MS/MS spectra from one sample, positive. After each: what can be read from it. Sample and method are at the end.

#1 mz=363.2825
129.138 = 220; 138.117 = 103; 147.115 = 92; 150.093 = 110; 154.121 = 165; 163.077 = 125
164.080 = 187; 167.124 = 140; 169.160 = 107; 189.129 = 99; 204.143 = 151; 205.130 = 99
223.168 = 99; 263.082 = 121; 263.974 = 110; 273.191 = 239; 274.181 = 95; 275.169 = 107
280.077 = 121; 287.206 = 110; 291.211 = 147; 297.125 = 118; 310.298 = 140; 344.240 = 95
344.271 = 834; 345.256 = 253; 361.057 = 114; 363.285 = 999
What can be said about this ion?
Fragments with one fitting formula: 129.138 C7H17N2+. Eluted at 3.3 min.

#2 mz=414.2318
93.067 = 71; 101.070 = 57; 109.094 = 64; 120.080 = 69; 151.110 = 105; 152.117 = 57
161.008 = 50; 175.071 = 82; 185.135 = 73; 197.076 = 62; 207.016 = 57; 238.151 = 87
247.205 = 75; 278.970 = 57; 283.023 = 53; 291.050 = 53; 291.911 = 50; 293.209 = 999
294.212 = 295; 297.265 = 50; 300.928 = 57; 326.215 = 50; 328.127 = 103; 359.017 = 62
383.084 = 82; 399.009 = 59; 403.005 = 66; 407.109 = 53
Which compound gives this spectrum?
Tentative composition C21H36NO5S+. Eluted at 4.3 min.
Peak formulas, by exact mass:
- 326.215: C18H32NO2S+ (loss of C3H4O3)
- 293.209: C18H29O3+
- 247.205: C17H27O+
- 185.135: C11H21S+

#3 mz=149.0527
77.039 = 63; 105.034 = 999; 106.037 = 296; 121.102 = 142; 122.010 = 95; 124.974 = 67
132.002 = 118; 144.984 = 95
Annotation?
Not annotated. Eluted at 4.4 min.

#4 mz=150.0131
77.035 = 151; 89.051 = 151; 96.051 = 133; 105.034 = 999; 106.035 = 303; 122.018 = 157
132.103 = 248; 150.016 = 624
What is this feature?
Losses from the precursor: CO to 122.018. Eluted at 2.2 min.

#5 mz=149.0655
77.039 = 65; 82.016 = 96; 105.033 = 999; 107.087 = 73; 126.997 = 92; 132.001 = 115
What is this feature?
Not annotated. Eluted at 3.8 min.

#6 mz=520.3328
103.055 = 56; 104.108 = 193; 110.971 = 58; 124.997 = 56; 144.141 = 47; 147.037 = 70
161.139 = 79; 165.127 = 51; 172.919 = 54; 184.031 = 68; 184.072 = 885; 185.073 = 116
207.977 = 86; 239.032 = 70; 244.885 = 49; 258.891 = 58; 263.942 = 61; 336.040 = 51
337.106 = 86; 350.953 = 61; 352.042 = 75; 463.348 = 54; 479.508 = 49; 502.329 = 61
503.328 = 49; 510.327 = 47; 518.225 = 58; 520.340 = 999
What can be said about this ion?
Fragments with one fitting formula: 161.139 C6H17N4O+, 103.055 C8H7+. Eluted at 5.8 min.

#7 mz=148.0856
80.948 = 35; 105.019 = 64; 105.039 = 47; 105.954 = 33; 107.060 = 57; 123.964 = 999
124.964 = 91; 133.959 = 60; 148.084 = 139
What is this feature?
Likely inorganic or metal-containing ion. Eluted at 8.7 min.

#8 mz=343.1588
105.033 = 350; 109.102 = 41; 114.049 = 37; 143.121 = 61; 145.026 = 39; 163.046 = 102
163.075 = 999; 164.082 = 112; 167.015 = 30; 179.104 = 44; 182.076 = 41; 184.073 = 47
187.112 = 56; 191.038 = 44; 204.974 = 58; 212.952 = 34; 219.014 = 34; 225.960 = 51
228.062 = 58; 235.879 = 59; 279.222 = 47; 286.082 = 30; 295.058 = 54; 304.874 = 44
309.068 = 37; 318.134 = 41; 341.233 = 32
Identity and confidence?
Formula candidates: C18H23N4OS+ 0.15. Eluted at 0.7 min.

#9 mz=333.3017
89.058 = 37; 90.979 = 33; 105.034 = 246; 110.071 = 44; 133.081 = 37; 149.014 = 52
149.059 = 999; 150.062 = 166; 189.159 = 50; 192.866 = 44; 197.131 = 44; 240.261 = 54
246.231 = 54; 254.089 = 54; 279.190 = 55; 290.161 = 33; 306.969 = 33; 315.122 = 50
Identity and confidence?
Tentative composition C19H41O4+. This scan alone may not settle the call. Eluted at 6.8 min.

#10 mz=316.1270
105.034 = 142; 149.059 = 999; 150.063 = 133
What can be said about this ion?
Likely Diethylene glycol dibenzoate, O=C(OCCOCCOC(=O)c1ccccc1)c1ccccc1 (C18H18O5, [M+H]+). The selected precursor is its M+1 isotope peak. Eluted at 1.7 min.

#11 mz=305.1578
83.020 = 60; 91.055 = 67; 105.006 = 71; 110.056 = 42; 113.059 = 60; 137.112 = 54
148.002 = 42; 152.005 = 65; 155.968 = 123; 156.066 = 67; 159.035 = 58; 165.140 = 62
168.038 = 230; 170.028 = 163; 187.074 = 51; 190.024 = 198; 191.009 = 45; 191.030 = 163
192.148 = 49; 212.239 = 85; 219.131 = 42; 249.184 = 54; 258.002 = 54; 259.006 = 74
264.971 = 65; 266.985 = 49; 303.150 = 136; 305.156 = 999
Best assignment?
Fragments with one fitting formula: 165.140 C10H17N2+, 91.055 C7H7+. Possible markers: 91.055 (benzyl or tropylium). Eluted at 10.2 min.

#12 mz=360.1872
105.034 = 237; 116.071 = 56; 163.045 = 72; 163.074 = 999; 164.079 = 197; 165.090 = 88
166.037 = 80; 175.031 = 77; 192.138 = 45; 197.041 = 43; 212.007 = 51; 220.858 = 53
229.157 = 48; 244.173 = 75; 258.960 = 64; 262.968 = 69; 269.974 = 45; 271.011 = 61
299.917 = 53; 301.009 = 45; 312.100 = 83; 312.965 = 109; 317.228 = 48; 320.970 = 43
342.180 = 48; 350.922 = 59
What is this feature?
Fragments with one fitting formula: 116.071 C5H10NO2+. Eluted at 0.7 min.

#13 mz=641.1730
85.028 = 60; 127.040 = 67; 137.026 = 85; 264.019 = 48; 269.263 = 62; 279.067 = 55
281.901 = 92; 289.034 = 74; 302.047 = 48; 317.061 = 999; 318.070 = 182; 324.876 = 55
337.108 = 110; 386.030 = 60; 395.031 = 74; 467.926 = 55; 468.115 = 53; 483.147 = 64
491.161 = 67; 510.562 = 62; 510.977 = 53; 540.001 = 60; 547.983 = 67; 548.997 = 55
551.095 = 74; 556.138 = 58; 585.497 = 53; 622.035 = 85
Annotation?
[M+H]+ of C28H32O17; probably Isorhamnetin-3,7-di-O-glucoside, COc1cc(-c2oc3cc(OC4OC(CO)C(O)C(O)C4O)cc(O)c3c(=O)c2OC2OC(CO)C(O)C(O)C2O)ccc1O or a near isomer. Class: Flavonoids. Eluted at 2.7 min.
Peak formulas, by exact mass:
- 483.147: C22H27O12+
- 395.031: C9H15O17+
- 337.108: C20H17O5+
- 289.034: C14H9O7+
- 279.067: C17H11O4+
- 85.028: C4H5O2+

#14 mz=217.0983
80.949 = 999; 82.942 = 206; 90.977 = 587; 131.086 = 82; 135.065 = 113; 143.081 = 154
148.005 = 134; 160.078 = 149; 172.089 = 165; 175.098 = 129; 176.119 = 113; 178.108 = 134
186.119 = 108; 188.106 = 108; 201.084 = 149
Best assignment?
Likely inorganic or metal-containing ion. This scan alone may not settle the call. Eluted at 9.9 min.

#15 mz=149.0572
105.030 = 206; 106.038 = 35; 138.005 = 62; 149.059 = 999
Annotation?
Tentative composition C7H10NaO2+. This scan alone may not settle the call. Eluted at 6.6 min.

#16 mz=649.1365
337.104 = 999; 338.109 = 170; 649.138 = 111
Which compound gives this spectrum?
Tentative composition C27H30NaO17+. This scan alone may not settle the call. Eluted at 2.5 min.
Peak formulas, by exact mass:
- 649.138: C27H30NaO17+ (precursor)
- 337.104: C18H18NaO5+

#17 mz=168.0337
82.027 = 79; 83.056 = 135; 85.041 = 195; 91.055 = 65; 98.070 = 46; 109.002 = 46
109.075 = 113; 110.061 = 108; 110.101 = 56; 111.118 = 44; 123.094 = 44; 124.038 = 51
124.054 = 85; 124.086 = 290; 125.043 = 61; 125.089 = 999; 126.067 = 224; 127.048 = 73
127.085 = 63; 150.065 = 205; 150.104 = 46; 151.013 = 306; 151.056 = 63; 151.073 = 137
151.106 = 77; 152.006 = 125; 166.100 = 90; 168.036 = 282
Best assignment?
Fragments with one fitting formula: 91.055 C7H7+. Eluted at 9.1 min.

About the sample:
Organism or sample type: Homo sapiens
Instrument: impact
Preparation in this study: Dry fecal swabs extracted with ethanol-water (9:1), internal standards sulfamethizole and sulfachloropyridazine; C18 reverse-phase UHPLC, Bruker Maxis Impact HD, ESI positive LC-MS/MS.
Time: day 12
Method: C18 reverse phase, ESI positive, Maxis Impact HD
Extract: ethanol-water (9:1)
Clinical group: healthy
Material: feces
Data set: Malawi Legume Study
Keywords: Stool, metabolomics
